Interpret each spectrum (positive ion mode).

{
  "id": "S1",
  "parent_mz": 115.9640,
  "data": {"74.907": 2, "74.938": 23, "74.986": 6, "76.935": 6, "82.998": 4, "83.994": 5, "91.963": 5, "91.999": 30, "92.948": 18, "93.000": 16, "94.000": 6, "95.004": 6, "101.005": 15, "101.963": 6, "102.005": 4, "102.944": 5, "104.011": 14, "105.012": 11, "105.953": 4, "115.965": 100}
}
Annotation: Reads as inorganic or metal-containing ion. A better scan would help confirm this. Retention 14.6 min.

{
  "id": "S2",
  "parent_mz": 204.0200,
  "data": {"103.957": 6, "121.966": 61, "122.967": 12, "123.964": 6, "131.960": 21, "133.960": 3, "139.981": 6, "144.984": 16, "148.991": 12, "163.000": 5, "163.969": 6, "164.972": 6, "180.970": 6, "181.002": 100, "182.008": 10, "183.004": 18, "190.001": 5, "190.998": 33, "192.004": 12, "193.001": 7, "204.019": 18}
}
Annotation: Reads as iron adduct ion (FeC5H12N2O3+). Retention 14.6 min.

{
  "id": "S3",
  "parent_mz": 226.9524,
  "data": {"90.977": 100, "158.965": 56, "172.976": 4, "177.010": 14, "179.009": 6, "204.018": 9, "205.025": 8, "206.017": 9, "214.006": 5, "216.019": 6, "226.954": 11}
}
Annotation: Reads as salt cluster ion (C3HO4F3Na3+). A better scan would help confirm this. Retention 14.6 min.

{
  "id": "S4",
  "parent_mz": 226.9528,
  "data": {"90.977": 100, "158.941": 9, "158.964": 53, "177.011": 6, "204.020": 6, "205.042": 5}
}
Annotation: Reads as salt cluster ion (C3HO4F3Na3+). Retention 14.6 min.

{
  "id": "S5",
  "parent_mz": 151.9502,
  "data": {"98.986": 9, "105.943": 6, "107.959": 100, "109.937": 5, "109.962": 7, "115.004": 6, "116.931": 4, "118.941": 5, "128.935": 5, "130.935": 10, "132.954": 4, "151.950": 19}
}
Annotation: Reads as inorganic or metal-containing ion. Retention 14.7 min.

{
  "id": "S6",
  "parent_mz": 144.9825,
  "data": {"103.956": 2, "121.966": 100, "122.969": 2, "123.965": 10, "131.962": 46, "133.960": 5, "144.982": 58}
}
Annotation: Reads as inorganic or metal-containing ion. Retention 14.5 min.

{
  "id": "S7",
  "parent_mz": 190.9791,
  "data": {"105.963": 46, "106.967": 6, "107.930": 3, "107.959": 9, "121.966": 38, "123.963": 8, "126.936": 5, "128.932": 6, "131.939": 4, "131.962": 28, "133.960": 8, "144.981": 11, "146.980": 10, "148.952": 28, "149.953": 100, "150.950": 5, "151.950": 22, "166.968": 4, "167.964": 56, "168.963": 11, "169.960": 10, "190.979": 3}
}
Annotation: Reads as inorganic or metal-containing ion. Retention 14.7 min.

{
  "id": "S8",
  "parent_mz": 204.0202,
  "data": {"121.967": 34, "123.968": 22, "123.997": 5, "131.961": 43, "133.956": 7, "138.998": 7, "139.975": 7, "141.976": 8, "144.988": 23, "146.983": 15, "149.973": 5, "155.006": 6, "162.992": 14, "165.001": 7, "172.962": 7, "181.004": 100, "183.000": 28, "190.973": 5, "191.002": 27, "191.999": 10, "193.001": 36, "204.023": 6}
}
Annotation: Reads as iron adduct ion (FeC5H12N2O3+). Retention 14.6 min.

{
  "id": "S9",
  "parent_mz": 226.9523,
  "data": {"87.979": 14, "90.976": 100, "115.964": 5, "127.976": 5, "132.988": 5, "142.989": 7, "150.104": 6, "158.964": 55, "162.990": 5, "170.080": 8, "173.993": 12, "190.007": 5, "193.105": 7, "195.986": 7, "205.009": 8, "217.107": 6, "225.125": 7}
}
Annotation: Reads as salt cluster ion (C3HO4F3Na3+). A better scan would help confirm this. Retention 14.5 min.

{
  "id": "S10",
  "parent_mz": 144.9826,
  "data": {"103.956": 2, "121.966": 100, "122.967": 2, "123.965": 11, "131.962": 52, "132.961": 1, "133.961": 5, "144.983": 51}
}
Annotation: Reads as inorganic or metal-containing ion. A better scan would help confirm this. Retention 14.5 min.

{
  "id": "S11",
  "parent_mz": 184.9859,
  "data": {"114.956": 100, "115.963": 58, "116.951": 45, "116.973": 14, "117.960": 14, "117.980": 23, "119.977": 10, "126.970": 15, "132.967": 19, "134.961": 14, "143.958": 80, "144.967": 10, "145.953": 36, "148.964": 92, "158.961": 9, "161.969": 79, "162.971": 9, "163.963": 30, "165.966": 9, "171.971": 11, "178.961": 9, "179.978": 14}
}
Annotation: Reads as inorganic or metal-containing ion. Retention 14.6 min.

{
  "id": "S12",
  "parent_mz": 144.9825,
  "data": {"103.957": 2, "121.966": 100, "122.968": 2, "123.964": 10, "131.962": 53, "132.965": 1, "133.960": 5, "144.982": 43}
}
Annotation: Reads as inorganic or metal-containing ion. Retention 14.5 min.

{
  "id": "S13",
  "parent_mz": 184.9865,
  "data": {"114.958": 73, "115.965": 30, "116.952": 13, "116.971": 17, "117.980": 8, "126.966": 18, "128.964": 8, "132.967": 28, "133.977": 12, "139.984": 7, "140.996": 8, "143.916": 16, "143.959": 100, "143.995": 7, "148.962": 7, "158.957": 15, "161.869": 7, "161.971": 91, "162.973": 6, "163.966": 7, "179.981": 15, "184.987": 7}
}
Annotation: Reads as inorganic or metal-containing ion. Retention 14.7 min.

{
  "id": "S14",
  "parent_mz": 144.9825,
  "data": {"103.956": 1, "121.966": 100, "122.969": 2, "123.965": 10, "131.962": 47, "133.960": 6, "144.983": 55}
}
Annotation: Reads as inorganic or metal-containing ion. A better scan would help confirm this. Retention 14.5 min.

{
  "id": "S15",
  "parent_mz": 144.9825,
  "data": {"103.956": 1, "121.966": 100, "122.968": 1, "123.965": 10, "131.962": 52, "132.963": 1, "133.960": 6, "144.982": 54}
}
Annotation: Reads as inorganic or metal-containing ion. A better scan would help confirm this. Retention 14.6 min.

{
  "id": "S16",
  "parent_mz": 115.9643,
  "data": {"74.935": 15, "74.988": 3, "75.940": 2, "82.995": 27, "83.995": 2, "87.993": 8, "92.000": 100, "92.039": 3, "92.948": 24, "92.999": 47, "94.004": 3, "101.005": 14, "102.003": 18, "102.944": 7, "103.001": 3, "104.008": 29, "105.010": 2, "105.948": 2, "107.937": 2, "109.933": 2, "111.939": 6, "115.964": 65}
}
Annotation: Reads as inorganic or metal-containing ion. A better scan would help confirm this. Retention 14.7 min.

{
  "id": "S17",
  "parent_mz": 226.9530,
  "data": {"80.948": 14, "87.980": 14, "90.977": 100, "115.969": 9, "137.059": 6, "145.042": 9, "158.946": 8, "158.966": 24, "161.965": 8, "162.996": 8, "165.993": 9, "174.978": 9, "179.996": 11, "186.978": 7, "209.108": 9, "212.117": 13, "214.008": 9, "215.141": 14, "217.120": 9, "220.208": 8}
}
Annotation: Reads as salt cluster ion (C3HO4F3Na3+). A better scan would help confirm this. Retention 14.5 min.

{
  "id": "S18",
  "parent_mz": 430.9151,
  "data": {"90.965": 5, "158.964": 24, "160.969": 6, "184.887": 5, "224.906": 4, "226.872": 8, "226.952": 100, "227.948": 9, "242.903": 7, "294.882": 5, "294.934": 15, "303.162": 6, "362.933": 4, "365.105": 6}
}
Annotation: Reads as inorganic or metal-containing ion. A better scan would help confirm this. Retention 14.6 min.

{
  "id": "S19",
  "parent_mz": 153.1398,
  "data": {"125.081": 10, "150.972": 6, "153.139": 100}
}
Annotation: Best ion formula, uncertain: C9H17N2+. A better scan would help confirm this. Retention 14.6 min.

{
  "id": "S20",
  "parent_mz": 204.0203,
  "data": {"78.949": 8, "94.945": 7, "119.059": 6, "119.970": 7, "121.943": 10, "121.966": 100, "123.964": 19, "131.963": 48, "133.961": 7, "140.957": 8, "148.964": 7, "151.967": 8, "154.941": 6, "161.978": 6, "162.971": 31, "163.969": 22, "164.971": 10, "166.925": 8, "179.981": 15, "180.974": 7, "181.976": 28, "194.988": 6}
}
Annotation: Reads as inorganic or metal-containing ion. Retention 14.6 min.

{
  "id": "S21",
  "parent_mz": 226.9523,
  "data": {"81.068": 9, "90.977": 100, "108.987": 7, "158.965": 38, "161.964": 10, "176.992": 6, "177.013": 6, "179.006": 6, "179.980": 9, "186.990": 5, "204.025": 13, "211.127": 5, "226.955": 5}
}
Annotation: Reads as inorganic or metal-containing ion. Retention 14.6 min.

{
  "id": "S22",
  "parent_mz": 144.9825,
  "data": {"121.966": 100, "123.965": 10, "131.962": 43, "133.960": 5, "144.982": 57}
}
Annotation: Reads as inorganic or metal-containing ion. Retention 14.5 min.

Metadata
Sample origin: Citrus sinensis
Mass spectrometer: maXis 4G
Strain: Valencia orange
Material: leaf
Extract: ethanol
Data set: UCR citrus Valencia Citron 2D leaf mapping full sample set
